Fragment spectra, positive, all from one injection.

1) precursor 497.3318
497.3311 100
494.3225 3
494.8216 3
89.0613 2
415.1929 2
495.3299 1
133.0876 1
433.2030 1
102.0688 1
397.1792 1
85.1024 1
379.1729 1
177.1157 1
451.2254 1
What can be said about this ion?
Low-mass fragments fit 89.0613 C4H9O2+, 85.1024 C6H13+. Commonly read as 89.0613 (polyethylene glycol unit), though other structures fit. RT = 7.1 min

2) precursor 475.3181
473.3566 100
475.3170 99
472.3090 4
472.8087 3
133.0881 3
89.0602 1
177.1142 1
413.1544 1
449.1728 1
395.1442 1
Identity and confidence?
Ion formula probably C27H43N2O5+. The call may need more than this one scan. RT = 7.1 min

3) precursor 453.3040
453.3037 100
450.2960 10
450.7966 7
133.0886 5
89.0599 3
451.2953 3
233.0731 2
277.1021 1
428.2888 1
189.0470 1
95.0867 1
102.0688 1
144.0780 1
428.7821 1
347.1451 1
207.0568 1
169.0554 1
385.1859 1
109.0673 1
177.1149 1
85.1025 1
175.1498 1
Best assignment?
Low-mass fragments fit 95.0867 C7H11+, 89.0599 C4H9O2+, 85.1025 C6H13+. Commonly read as 89.0599 (polyethylene glycol unit), though other structures fit. RT = 7.1 min

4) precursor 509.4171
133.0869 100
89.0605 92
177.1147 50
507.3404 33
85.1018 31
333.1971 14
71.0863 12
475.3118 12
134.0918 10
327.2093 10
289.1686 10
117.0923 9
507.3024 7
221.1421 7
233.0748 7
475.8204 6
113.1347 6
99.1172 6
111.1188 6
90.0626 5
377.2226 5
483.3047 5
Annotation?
Low-mass fragments fit 111.1188 C8H15+, 99.1172 C7H15+, 89.0605 C4H9O2+, 85.1018 C6H13+, 71.0863 C5H11+. Commonly read as 89.0605 (polyethylene glycol unit), though other structures fit. RT = 7.3 min

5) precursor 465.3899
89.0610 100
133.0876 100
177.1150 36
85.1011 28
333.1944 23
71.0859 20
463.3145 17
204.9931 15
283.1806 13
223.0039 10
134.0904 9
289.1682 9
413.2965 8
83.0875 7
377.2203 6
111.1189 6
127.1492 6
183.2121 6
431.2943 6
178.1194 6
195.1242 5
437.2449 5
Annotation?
Low-mass fragments fit 127.1492 C9H19+, 111.1189 C8H15+, 89.0610 C4H9O2+, 85.1011 C6H13+, 83.0875 C6H11+, 71.0859 C5H11+. Commonly read as 89.0610 (polyethylene glycol unit), though other structures fit. RT = 7.3 min

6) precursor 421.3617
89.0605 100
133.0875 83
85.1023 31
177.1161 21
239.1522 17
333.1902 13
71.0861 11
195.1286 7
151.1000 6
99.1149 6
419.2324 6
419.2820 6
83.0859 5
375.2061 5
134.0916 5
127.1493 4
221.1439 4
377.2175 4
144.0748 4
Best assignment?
Low-mass fragments fit 89.0605 C4H9O2+, 85.1023 C6H13+, 83.0859 C6H11+, 71.0861 C5H11+. Commonly read as 89.0605 (polyethylene glycol unit), though other structures fit. RT = 7.3 min

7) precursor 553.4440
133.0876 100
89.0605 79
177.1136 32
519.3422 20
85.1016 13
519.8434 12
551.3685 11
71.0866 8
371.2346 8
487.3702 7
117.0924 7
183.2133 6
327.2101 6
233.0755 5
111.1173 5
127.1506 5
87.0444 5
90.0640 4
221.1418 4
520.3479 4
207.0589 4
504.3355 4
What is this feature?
Low-mass fragments fit 111.1173 C8H15+, 89.0605 C4H9O2+, 85.1016 C6H13+, 71.0866 C5H11+. Commonly read as 89.0605 (polyethylene glycol unit), though other structures fit. Tentative formulas, best first: C28H61N2O8+ (score 0.09, explains 68%). RT = 7.3 min

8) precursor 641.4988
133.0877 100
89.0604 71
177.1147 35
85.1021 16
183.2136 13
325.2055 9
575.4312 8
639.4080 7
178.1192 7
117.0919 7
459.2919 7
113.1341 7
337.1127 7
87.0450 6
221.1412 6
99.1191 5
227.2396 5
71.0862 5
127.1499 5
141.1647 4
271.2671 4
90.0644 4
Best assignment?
Low-mass fragments fit 113.1341 C8H17+, 89.0604 C4H9O2+, 87.0450 C4H7O2+, 85.1021 C6H13+. Commonly read as 89.0604 (polyethylene glycol unit), though other structures fit. RT = 7.3 min

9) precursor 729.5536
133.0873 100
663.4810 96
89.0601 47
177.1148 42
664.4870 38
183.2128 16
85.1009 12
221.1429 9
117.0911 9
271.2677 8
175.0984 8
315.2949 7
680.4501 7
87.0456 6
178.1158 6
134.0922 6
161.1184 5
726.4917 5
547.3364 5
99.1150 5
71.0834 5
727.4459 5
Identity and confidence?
Low-mass fragments fit 89.0601 C4H9O2+, 87.0456 C4H7O2+, 85.1009 C6H13+. Commonly read as 89.0601 (polyethylene glycol unit), though other structures fit. RT = 7.4 min

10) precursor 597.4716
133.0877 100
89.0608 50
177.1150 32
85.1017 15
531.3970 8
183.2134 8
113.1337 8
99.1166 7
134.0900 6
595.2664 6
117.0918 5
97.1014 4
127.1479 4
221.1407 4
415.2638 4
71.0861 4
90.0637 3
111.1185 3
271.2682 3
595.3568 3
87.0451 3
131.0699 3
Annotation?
Low-mass fragments fit 113.1337 C8H17+, 99.1166 C7H15+, 89.0608 C4H9O2+, 85.1017 C6H13+. Commonly read as 89.0608 (polyethylene glycol unit), though other structures fit. RT = 7.4 min

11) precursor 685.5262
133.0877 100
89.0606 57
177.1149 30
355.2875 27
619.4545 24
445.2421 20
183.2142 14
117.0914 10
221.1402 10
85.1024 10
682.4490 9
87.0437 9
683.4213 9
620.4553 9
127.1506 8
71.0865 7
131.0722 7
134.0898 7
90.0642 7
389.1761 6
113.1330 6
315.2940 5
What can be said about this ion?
Low-mass fragments fit 113.1330 C8H17+, 89.0606 C4H9O2+, 87.0437 C4H7O2+, 85.1024 C6H13+, 71.0865 C5H11+. Commonly read as 89.0606 (polyethylene glycol unit), though other structures fit. RT = 7.5 min

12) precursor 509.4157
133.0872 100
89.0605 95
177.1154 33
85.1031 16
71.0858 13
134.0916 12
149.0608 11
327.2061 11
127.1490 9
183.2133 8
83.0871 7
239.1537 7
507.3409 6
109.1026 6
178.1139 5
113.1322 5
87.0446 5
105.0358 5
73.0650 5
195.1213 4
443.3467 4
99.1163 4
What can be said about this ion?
Low-mass fragments fit 127.1490 C9H19+, 113.1322 C8H17+, 109.1026 C8H13+, 89.0605 C4H9O2+, 85.1031 C6H13+, 83.0871 C6H11+, 71.0858 C5H11+. Commonly read as 89.0605 (polyethylene glycol unit), though other structures fit. RT = 7.5 min

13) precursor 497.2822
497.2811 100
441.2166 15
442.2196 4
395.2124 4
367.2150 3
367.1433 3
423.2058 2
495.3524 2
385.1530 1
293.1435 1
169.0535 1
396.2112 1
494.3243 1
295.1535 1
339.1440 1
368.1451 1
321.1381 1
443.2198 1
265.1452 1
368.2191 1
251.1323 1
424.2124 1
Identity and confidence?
Mass differences fit C4H8 to 441.2166. [M+Na]+ of C28H43O4P; best candidate, uncertain: bis(2,4-ditert-butylphenyl) hydrogen phosphate, CC(C)(C)c1ccc(OP(=O)(O)Oc2ccc(C(C)(C)C)cc2C(C)(C)C)c(C(C)(C)C)c1. Class: Organic phosphoric acids and derivatives. This ion alone may not settle the call. Estimated probability 0.53. RT = 7.7 min

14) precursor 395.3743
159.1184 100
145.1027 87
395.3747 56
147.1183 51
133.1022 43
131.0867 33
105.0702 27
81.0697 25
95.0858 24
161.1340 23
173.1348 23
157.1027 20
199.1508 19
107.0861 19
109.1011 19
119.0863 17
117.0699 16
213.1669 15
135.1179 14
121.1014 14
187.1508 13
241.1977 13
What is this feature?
Low-mass fragments fit 135.1179 C10H15+. Tentative formulas, best first: C23H47N4O+ (score 0.08, explains 88%). RT = 7.7 min

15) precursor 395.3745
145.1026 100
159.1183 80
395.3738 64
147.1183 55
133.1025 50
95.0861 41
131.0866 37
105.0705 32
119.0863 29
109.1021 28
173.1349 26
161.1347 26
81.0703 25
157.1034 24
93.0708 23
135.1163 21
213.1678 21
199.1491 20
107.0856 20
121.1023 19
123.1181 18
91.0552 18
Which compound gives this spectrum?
Low-mass fragments fit 123.1181 C9H15+, 121.1023 C9H13+, 109.1021 C8H13+, 93.0708 C7H9+. RT = 7.8 min

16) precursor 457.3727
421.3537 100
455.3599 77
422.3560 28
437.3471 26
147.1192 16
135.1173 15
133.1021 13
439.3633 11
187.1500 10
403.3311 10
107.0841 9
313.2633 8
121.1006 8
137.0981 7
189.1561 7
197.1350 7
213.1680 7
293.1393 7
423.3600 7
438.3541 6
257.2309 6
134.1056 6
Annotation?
Mass differences fit H2O to 439.3633, 2 H2O to 421.3537. Ion formula probably C30H49O3+. This scan alone may not settle the call. RT = 8.0 min

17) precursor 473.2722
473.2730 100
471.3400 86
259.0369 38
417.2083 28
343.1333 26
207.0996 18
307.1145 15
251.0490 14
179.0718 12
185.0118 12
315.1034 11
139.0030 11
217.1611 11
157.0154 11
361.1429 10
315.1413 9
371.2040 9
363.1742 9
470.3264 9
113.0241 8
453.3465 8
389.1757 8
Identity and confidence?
Mass differences fit C4H8 to 417.2083. Low-mass fragments fit 113.0241 C5H5O3+. RT = 8.1 min

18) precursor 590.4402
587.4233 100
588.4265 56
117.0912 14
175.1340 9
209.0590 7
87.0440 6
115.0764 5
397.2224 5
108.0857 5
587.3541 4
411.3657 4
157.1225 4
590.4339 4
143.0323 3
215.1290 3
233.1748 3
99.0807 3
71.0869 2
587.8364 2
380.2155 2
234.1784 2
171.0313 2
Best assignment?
Low-mass fragments fit 87.0440 C4H7O2+. Tentative formulas, best first: C35H60NO6+ (score 0.30, explains 83%). RT = 8.3 min

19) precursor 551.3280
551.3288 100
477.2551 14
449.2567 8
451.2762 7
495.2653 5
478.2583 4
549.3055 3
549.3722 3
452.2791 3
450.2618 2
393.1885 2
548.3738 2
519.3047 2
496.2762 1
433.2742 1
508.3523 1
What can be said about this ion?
Mass differences fit CH4O to 519.3047, C4H8 to 495.2653. RT = 8.4 min

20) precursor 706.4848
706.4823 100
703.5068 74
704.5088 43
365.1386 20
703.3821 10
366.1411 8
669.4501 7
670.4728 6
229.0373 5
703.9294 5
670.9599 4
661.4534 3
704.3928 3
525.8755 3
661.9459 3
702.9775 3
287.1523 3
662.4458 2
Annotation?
Ion formula probably C40H69NO7P+. This scan alone may not settle the call. RT = 8.9 min

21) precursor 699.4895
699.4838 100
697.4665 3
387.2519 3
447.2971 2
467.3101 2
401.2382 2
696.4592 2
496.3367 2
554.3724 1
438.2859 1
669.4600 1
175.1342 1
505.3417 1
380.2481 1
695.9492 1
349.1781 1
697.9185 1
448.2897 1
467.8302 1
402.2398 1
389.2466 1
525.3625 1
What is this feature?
Ion formula probably C40H68NaO8+. This scan alone may not settle the call. RT = 8.9 min

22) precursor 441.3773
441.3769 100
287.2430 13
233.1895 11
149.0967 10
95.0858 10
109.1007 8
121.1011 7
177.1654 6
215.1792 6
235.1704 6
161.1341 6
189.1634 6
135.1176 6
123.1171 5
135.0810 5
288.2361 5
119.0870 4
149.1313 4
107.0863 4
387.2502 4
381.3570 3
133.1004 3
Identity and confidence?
Mass differences fit C2H4O2 to 381.3570. The ion is C30H49O2+. Class: Prenol lipids. Estimated probability 1.00. RT = 8.9 min

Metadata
Sample origin: Homo sapiens
Instrument: maXis
Study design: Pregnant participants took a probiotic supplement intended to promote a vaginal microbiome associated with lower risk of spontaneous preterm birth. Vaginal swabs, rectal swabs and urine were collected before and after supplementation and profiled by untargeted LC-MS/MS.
Treatment: after probiotic supplement
Clinical group: pregnant
Method: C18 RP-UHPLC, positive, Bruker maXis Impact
Material: rectal swab
Data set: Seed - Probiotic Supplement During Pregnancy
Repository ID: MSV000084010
